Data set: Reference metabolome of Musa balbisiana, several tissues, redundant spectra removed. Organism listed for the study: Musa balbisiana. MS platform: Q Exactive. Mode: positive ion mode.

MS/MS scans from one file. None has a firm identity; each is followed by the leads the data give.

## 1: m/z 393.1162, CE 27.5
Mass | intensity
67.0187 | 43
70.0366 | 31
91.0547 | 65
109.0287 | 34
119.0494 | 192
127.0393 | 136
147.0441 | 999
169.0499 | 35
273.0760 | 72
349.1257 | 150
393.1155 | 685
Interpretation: By mass alone: 127.0393 C6H7O3+, 91.0547 C7H7+.

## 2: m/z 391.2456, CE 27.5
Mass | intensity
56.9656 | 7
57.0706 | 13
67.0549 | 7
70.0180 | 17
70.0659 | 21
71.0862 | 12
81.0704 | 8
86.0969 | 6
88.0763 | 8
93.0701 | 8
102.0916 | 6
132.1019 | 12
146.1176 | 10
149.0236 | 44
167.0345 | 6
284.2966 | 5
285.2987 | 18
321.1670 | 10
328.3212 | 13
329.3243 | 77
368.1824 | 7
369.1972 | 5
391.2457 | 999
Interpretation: By mass alone: 146.1176 C7H16NO2+, 132.1019 C6H14NO2+, 71.0862 C5H11+.

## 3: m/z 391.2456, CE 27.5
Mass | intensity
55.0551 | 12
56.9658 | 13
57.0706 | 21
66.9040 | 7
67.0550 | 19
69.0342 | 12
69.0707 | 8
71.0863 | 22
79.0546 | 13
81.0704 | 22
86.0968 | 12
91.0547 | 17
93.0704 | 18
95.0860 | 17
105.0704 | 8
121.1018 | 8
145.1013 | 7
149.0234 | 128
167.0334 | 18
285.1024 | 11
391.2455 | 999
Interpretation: C21H36NaO5+; most likely C21H36O5 as [M+Na]+. No structure assigned.

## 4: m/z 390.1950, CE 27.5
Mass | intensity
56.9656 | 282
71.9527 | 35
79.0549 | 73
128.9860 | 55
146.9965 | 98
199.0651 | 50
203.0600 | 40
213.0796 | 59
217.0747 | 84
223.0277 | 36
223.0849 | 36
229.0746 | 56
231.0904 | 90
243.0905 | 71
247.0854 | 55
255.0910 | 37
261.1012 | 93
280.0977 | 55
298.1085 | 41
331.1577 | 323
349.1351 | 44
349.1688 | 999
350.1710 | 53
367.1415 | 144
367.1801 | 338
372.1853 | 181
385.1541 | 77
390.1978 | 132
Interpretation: Neutral losses: H2O to 372.1853. By mass alone: 79.0549 C6H7+.

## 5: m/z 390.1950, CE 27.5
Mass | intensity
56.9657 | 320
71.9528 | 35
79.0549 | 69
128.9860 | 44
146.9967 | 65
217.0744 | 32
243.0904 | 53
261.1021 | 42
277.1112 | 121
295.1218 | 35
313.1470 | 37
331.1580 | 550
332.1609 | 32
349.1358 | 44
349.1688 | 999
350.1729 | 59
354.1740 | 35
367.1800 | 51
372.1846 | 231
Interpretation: Neutral losses: H2O to 372.1846. By mass alone: 79.0549 C6H7+.

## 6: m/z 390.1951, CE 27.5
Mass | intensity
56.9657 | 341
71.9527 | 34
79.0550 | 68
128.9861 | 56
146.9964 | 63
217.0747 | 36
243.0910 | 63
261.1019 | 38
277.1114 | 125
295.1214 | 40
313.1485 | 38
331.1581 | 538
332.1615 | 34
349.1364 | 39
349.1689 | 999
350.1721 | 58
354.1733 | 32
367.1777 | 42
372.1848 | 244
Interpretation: Neutral losses: H2O to 372.1848. By mass alone: 79.0550 C6H7+.

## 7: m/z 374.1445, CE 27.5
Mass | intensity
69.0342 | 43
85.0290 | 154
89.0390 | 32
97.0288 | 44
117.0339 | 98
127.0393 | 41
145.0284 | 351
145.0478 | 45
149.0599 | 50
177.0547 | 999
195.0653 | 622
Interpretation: [M+NH4]+ of C16H20O9; a weak lead is COc1cc(C=CC(=O)O)ccc1OC1OC(CO)C(O)C(O)C1O or something close to it. Class: Organooxygen compounds.
Ranked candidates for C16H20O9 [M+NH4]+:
  COc1cc(C=CC(=O)O)ccc1OC1OC(CO)C(O)C(O)C1O 61%
  Feruloyl Hexoside, COc1cc(C=CC(=O)OC2OC(CO)C(O)C(O)C2O)ccc1O 12%
  something else 27%

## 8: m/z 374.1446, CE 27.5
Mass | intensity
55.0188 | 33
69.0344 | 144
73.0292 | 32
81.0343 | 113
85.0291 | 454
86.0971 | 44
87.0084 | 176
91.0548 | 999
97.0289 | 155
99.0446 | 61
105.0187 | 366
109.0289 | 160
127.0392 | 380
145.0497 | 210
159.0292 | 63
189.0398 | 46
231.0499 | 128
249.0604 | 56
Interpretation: [M+NH4]+ of C16H20O9; a weak lead is O=C(O)CC(=O)OCC1OC(OCc2ccccc2)C(O)C(O)C1O or something close to it. Class: Organooxygen compounds.
Ranked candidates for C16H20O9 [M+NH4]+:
  O=C(O)CC(=O)OCC1OC(OCc2ccccc2)C(O)C(O)C1O 55%
  something else 45%

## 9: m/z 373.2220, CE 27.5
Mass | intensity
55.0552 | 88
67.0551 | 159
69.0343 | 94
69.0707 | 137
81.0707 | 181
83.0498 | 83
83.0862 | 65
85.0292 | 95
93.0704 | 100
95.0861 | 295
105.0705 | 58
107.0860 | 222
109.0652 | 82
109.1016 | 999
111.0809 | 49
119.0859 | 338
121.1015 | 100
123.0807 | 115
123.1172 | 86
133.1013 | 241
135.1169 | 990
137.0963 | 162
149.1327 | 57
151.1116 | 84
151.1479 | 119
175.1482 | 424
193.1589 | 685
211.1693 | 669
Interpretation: Neutral losses: C6H10O5 to 211.1693, C6H12O6 to 193.1589. C19H33O7+; most likely C19H32O7 as [M+H]+. No structure assigned.
Ranked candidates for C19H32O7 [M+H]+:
  CC1=CC(=O)CC(C)(C)C1CCC(C)OC1OC(CO)C(O)C(O)C1O 12%
  something else 88%

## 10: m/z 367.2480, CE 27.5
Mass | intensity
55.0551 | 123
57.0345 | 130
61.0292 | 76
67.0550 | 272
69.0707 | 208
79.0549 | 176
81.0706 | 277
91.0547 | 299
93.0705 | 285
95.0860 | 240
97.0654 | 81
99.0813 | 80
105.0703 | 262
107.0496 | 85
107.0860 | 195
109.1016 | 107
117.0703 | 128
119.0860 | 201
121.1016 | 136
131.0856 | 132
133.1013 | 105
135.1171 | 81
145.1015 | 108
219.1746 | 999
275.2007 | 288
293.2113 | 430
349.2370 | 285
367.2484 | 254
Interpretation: Neutral losses: H2O to 349.2370. Ion formula probably C21H35O5+. This spectrum alone may not be enough to confirm it.

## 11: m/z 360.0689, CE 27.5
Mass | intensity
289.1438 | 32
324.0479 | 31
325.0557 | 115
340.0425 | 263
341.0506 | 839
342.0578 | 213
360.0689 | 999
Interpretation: Candidate ion formulas, none certain: C13H18N3O5S2+, score 0.20.

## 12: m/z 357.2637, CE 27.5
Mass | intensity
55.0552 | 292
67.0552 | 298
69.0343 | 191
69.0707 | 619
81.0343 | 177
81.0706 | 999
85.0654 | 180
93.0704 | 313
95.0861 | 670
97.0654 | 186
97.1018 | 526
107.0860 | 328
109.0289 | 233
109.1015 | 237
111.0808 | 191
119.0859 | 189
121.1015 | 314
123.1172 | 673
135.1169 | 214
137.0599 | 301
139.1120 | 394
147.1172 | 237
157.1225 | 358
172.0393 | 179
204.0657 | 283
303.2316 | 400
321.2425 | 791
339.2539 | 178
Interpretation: Neutral losses: H2O to 339.2539, 2 H2O to 321.2425, 3 H2O to 303.2316. By mass alone: 123.1172 C9H15+, 95.0861 C7H11+, 81.0706 C6H9+.

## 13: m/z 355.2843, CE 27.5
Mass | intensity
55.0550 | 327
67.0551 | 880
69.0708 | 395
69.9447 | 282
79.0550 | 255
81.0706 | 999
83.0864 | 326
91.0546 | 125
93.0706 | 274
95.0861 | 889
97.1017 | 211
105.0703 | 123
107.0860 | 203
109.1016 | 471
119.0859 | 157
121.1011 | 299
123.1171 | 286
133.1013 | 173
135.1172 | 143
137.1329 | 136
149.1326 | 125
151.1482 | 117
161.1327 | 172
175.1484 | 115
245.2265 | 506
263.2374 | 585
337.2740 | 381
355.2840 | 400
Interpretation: Neutral losses: H2O to 337.2740. C21H39O4+; most likely C21H38O4 as [M+H]+. No structure assigned.

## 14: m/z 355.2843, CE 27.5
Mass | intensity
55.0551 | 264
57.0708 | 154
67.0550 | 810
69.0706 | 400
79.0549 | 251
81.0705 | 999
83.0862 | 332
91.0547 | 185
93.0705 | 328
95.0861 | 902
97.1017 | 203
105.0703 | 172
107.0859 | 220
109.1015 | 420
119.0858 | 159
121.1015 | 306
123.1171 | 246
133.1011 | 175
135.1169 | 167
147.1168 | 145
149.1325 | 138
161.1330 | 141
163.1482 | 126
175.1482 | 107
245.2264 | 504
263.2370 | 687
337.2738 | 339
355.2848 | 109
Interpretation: Neutral losses: H2O to 337.2738. C21H39O4+; most likely C21H38O4 as [M+H]+. No structure assigned.

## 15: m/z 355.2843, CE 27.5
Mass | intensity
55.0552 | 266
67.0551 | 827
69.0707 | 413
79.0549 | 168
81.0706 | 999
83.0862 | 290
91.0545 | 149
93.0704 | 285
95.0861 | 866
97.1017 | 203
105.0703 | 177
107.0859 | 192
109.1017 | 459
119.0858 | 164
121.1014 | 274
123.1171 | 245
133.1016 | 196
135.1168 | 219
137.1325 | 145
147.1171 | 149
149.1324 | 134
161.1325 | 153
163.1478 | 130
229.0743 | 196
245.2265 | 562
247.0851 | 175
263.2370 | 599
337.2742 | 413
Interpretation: Neutral losses: H2O to 337.2742. C21H39O4+; most likely C21H38O4 as [M+H]+. No structure assigned.
